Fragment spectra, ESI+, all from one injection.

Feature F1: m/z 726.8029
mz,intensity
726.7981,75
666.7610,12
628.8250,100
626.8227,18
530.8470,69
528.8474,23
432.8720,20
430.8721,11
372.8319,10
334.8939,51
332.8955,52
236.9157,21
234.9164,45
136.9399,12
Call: Probably not a sample metabolite as such: salt cluster ion, C7H13O22P2Na6K2+. Retention 0.5 min.

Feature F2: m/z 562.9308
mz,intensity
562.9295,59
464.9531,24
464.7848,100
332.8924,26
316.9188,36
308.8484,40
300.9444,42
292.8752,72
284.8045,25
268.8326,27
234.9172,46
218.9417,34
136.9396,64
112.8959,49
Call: Reads as inorganic or metal-containing ion. Retention 0.4 min.

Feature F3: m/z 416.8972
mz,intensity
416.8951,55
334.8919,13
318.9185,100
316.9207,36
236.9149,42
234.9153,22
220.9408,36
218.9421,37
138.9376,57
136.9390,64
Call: Reads as inorganic or metal-containing ion. Retention 0.4 min.

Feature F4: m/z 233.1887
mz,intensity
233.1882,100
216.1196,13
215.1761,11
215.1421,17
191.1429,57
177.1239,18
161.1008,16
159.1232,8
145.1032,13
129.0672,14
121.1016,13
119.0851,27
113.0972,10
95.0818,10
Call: Best ion formula, uncertain: C16H25O+. The call may need more than this one scan. Retention 0.9 min.

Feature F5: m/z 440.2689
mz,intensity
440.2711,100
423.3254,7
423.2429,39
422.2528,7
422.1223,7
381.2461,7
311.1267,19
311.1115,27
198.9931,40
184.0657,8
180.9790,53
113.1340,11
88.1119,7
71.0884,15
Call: Losses from the precursor: NH3 to 423.2429. Low-mass fragments fit 88.1119 C5H14N+. No confident formula. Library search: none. Retention 0.8 min.

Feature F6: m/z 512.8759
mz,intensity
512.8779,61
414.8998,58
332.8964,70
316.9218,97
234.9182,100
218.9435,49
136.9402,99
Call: Reads as inorganic or metal-containing ion. Retention 0.4 min.

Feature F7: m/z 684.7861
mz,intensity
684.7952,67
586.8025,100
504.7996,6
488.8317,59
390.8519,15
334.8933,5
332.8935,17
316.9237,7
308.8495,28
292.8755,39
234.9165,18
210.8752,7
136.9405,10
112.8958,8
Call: Reads as inorganic or metal-containing ion. Retention 0.5 min.

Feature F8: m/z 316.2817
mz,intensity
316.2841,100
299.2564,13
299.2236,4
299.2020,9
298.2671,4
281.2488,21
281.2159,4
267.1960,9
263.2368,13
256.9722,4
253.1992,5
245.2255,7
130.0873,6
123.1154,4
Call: No confident formula. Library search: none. Retention 0.8 min.

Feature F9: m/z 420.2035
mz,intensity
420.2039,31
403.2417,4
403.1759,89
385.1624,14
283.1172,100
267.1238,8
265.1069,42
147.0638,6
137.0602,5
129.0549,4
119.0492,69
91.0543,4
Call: Losses from the precursor: NH3 to 403.1759. Formula candidates: C22H30NO7+ (score 0.34, explains 82%). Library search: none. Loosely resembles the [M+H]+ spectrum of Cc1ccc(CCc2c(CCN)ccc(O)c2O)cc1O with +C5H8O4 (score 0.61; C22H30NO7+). Retention 0.6 min.

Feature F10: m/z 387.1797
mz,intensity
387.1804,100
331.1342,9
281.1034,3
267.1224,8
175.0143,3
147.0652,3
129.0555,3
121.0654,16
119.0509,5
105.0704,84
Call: C22H27O6+; most likely C22H26O6 as [M+H]+. No structure assigned. Retention 0.7 min.
Structure candidates for C22H26O6 [M+H]+, most likely first: Cc1ccc(C2OC3COC(c4ccc(C)cc4)OC3C(C(O)CO)O2)cc1 (0.51); Cc1ccc(C2OCC(C(O)C(O)C3COC(c4ccc(C)cc4)O3)O2)cc1 (0.05); not listed (0.44)
Assigned peaks: 105.0704: C8H9+; 121.0654: C8H9O+; 267.1224: C14H19O5+; 387.1804: C22H27O6+ precursor

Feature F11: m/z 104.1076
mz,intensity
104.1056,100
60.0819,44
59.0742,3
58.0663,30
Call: Composition C5H14NO+; not identified further. This scan alone may not settle the call. Retention 0.4 min.

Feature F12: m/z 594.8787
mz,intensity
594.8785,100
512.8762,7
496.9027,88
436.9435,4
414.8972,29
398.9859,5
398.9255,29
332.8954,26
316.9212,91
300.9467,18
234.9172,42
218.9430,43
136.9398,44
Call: Reads as inorganic or metal-containing ion. Retention 0.4 min.

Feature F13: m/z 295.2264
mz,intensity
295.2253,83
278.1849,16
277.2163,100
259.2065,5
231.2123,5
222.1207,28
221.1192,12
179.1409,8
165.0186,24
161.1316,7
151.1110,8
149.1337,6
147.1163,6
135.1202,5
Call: Composition C18H31O3+; not identified further. This scan alone may not settle the call. Retention 0.8 min.
Assigned peaks: 147.1163: C11H15+; 151.1110: C10H15O+; 161.1316: C12H17+; 259.2065: C18H27O+ loss of 2 H2O; 277.2163: C18H29O2+ loss of H2O; 295.2253: C18H31O3+ precursor

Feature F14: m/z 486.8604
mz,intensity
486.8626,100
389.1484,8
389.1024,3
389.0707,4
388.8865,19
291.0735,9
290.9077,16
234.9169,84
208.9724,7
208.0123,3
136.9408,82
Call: Reads as inorganic or metal-containing ion. Retention 0.4 min.

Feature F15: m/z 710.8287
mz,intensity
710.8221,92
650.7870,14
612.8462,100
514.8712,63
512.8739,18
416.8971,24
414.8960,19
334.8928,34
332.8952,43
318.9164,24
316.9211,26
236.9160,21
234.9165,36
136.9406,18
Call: Probably not a sample metabolite as such: salt cluster ion, C9H13O20PNa7K2+. Retention 0.5 min.

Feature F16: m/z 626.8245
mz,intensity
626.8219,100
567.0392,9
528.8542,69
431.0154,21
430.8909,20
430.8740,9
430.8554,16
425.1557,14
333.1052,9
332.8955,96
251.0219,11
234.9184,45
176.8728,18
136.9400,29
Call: Reads as inorganic or metal-containing ion. Retention 0.5 min.

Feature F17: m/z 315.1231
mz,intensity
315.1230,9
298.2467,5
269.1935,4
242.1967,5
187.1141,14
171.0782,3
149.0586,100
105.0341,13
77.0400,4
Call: [M+H]+ of C18H18O5; best candidate, uncertain: Diethylene glycol dibenzoate, O=C(OCCOCCOC(=O)c1ccccc1)c1ccccc1. This scan alone may not settle the call. Retention 0.6 min.
Structure candidates for C18H18O5 [M+H]+, most likely first: Diethylene glycol dibenzoate, O=C(OCCOCCOC(=O)c1ccccc1)c1ccccc1 (0.62); not listed (0.38)
Assigned peaks: 105.0341: C7H5O+; 149.0586: C9H9O2+; 315.1230: C18H19O5+ precursor

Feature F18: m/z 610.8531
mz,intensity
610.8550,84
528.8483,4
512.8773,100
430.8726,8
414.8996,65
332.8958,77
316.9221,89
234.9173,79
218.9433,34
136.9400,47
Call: Reads as inorganic or metal-containing ion. Retention 0.4 min.

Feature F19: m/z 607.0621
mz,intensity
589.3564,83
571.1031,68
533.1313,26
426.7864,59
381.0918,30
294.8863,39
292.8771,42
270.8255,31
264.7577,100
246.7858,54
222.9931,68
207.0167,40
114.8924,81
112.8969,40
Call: Reads as inorganic or metal-containing ion. This scan alone may not settle the call. Retention 0.4 min.

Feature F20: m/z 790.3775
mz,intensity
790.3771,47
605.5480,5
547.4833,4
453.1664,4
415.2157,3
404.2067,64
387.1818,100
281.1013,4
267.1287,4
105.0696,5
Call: Best ion formula, uncertain: C44H56NO12+. Another ion of the same compound would help confirm this. Retention 0.6 min.
Assigned peaks: 105.0696: C8H9+; 404.2067: C22H30NO6+; 790.3771: C44H56NO12+ precursor

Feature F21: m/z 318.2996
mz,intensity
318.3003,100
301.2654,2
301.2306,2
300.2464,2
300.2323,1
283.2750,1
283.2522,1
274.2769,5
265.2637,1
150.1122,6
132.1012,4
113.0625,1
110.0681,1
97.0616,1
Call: Best ion formula, uncertain: C18H40NO3+. Retention 0.9 min.

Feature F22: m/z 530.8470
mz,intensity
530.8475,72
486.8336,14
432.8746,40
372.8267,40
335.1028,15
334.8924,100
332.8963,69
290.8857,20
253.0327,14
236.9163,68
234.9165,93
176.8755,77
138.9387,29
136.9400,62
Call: Reads as inorganic or metal-containing ion. Retention 0.5 min.

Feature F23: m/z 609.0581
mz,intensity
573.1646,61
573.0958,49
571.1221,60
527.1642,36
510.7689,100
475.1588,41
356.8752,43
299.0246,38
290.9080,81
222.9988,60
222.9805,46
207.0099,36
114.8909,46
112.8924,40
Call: Reads as inorganic or metal-containing ion. This scan alone may not settle the call. Retention 0.4 min.

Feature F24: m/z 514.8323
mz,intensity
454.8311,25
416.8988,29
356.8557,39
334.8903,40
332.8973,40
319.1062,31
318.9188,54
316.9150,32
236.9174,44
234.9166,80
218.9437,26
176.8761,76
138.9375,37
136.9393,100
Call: Reads as inorganic or metal-containing ion. Retention 0.5 min.

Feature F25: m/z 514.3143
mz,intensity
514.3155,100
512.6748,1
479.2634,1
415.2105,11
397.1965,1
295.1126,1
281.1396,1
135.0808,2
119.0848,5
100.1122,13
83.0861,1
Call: Low-mass fragments fit 135.0808 C9H11O+, 119.0848 C9H11+, 100.1122 C6H14N+, 83.0861 C6H11+. No confident formula. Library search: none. Retention 0.7 min.

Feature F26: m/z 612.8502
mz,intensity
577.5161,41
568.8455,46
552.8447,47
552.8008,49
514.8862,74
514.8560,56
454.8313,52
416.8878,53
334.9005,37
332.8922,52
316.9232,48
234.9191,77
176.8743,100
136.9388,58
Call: Reads as inorganic or metal-containing ion. This scan alone may not settle the call. Retention 0.5 min.

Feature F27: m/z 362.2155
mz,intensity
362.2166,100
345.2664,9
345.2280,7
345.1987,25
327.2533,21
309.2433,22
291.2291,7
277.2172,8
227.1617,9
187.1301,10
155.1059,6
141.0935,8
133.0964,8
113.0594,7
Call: Low-mass fragments fit 133.0964 C5H13N2O2+. No confident formula. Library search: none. Retention 0.6 min.

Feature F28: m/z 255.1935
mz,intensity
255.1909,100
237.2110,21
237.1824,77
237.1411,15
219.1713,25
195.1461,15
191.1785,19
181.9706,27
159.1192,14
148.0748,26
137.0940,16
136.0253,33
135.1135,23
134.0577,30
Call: Losses from the precursor: H2O to 237.1824, 2 H2O to 219.1713. No confident formula. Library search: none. Retention 0.6 min.

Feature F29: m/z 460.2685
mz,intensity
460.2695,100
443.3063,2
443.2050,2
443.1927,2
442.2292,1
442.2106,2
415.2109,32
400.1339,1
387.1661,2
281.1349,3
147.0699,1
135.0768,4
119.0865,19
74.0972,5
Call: Losses from the precursor: C2H7N to 415.2109. Low-mass fragments fit 74.0972 C4H12N+. No confident formula. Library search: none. Retention 0.6 min.

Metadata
Source: Aedes albopictus
Sample: material: eggs; treatment: short day photoperiod (8h light:16h dark), diapause; method: QTOF positive mode; time: 11 days post-oviposition
Dataset: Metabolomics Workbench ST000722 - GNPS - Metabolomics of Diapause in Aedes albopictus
Tags: Metabolomics Workbench, ST000722, MS analysis
MassIVE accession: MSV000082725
